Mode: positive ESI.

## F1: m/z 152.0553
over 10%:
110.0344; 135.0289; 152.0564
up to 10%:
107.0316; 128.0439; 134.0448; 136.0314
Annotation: Ion formula probably C4H10NO5+. Possibly formed in the source. RT = 0.4 min

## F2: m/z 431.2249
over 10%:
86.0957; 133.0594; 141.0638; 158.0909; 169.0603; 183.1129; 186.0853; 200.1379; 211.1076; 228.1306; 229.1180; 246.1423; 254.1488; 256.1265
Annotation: By mass alone: 86.0957 C5H12N+. No formula scored well. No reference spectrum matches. RT = 0.5 min

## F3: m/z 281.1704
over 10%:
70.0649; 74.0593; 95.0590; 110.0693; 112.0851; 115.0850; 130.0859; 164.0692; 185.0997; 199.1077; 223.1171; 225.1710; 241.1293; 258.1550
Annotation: By mass alone: 130.0859 C6H12NO2+, 115.0850 C5H11N2O+, 95.0590 C5H7N2+, 74.0593 C3H8NO+, 70.0649 C4H8N+. No formula scored well. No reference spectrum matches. RT = 0.6 min

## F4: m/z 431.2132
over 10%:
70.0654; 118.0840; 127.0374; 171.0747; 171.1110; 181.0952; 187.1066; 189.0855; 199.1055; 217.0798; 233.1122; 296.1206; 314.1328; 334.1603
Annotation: Likely formula C18H30N4O8 ([M+H]+, ion C18H31N4O8+). This scan alone may not settle the call. RT = 0.7 min.
Possible structures for C18H30N4O8 [M+H]+ (probability): 13% CC(C)C(N)C(=O)N1CCCC1C(=O)NC(CO)C(=O)NC(CCC(=O)O)C(=O)O (in silico); 87% none of these
Fragment ions: 314.1328 C13H20N3O6+; 296.1206 C13H18N3O5+; 233.1122 C9H17N2O5+; 217.0798 C8H13N2O5+; 199.1055 C9H15N2O3+; 189.0855 C7H13N2O4+; 187.1066 C8H15N2O3+; 181.0952 C9H13N2O2+; 171.1110 C8H15N2O2+; 171.0747 C7H11N2O3+; 127.0374 C6H7O3+; 70.0654 C4H8N+

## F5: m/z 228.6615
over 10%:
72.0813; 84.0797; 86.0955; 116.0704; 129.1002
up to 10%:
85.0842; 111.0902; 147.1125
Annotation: No formula scored well. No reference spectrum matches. RT = 1.2 min

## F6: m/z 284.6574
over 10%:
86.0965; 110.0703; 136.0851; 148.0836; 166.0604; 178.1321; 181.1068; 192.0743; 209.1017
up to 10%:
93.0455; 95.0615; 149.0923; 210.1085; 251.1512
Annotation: No formula scored well. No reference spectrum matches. RT = 2.1 min

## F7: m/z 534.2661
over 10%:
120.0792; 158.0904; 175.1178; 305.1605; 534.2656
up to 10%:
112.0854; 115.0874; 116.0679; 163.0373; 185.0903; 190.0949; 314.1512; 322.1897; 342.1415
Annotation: By mass alone: 158.0904 C6H12N3O2+, 120.0792 C8H10N+, 112.0854 C5H10N3+. No formula scored well. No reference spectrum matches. RT = 2.5 min

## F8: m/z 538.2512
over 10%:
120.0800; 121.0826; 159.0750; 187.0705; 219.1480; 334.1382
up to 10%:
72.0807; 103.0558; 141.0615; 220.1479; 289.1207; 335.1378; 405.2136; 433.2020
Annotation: By mass alone: 159.0750 C6H11N2O3+, 120.0800 C8H10N+. No formula scored well. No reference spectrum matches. RT = 3.0 min

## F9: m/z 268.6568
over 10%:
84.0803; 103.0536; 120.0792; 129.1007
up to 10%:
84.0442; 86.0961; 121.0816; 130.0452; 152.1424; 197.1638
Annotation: No formula scored well. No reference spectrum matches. RT = 3.2 min

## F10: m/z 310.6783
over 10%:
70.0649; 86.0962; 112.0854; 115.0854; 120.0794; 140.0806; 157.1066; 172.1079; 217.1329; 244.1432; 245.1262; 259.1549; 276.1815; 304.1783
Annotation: By mass alone: 86.0962 C5H12N+, 70.0649 C4H8N+. No formula scored well. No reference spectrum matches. RT = 3.3 min

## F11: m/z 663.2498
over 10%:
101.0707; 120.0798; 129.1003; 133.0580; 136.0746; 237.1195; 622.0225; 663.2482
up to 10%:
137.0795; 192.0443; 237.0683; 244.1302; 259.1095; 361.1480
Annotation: By mass alone: 120.0798 C8H10N+, 101.0707 C4H9N2O+. No formula scored well. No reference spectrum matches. RT = 3.4 min

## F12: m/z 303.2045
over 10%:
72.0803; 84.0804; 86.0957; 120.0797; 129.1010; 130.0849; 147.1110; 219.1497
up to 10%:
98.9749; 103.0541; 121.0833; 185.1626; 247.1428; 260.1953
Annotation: By mass alone: 147.1110 C6H15N2O2+, 120.0797 C8H10N+, 103.0541 C8H7+, 86.0957 C5H12N+, 84.0804 C5H10N+, 72.0803 C4H10N+. No formula scored well. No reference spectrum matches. RT = 3.6 min

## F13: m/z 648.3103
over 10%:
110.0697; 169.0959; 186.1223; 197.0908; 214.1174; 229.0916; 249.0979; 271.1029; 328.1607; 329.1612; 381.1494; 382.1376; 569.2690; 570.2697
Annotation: By mass alone: 110.0697 C5H8N3+. No formula scored well. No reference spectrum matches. RT = 3.6 min

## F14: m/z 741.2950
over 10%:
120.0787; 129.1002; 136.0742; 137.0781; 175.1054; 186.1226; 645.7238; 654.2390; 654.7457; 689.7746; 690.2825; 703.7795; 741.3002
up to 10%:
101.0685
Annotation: No formula scored well. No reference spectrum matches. RT = 3.6 min

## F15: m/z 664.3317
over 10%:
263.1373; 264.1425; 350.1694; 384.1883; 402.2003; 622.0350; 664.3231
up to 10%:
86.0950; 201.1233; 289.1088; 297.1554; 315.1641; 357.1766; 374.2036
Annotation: By mass alone: 86.0950 C5H12N+. No formula scored well. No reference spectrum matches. RT = 3.7 min

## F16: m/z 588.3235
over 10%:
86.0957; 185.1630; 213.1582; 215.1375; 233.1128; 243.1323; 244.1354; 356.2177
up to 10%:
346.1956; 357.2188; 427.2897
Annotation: [M+H]+ of C26H45N5O10; a weak lead is CCC(C)C(NC(=O)C(N)CCC(=O)O)C(=O)NC(CC(C)C)C(=O)NC(CC(=O)O)C(=O)NC(C(=O)O)C(C)C or something close to it. RT = 3.7 min.
Fragment ions: 427.2897 C21H39N4O5+; 356.2177 C19H32O6+•; 346.1956 C15H28N3O6+; 243.1323 C11H19N2O4+; 233.1128 C9H17N2O5+; 215.1375 C10H19N2O3+; 213.1582 C11H21N2O2+; 185.1630 C10H21N2O+; 86.0957 C5H12N+

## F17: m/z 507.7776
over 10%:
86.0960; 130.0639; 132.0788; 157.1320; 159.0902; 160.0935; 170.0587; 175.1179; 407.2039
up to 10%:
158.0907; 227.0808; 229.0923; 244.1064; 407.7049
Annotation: By mass alone: 159.0902 C10H11N2+, 158.0907 C6H12N3O2+, 130.0639 C9H8N+, 86.0960 C5H12N+. No formula scored well. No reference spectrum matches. RT = 3.8 min

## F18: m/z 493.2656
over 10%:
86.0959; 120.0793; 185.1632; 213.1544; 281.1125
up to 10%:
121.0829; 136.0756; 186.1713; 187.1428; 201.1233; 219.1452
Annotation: By mass alone: 136.0756 C8H10NO+, 120.0793 C8H10N+, 86.0959 C5H12N+. No formula scored well. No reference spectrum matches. RT = 3.8 min

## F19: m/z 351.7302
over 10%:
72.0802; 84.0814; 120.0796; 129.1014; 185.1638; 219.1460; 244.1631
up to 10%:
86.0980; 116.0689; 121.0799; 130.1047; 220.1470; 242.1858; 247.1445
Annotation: By mass alone: 120.0796 C8H10N+, 116.0689 C5H10NO2+, 72.0802 C4H10N+. No formula scored well. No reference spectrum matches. RT = 3.8 min

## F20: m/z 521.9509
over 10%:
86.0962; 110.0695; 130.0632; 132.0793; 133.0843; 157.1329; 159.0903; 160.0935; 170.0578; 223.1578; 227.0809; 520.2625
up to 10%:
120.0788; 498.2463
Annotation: By mass alone: 159.0903 C10H11N2+, 157.1329 C8H17N2O+, 132.0793 C9H10N+, 86.0962 C5H12N+. No formula scored well. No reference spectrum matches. RT = 4.2 min

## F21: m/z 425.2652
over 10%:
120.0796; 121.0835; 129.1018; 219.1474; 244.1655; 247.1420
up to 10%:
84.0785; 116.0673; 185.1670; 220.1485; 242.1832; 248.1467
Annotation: By mass alone: 129.1018 C6H13N2O+, 120.0796 C8H10N+. No formula scored well. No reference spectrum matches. RT = 4.3 min

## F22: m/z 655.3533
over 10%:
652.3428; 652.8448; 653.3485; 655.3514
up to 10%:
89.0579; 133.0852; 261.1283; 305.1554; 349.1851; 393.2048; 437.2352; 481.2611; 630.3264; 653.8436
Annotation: By mass alone: 133.0852 C6H13O3+, 89.0579 C4H9O2+. No formula scored well. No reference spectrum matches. RT = 4.4 min

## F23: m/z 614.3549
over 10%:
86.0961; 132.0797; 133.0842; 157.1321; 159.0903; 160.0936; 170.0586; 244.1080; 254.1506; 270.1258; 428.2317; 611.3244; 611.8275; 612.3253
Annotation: By mass alone: 159.0903 C10H11N2+, 132.0797 C9H10N+, 86.0961 C5H12N+. No formula scored well. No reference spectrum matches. RT = 4.4 min

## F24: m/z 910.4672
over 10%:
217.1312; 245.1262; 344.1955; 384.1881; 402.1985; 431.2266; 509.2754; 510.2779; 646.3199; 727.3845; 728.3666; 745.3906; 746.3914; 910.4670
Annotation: No formula scored well. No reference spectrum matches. RT = 4.5 min

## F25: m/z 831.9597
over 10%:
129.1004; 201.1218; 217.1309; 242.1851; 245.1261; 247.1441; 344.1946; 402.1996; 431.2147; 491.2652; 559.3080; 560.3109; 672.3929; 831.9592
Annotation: No formula scored well. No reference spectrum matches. RT = 4.7 min

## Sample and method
Source given for the study: food metagenome
Instrument: maXis
Sample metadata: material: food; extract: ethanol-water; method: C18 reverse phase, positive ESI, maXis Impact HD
Project: GFOP - Food - Plate1-26;28
Repository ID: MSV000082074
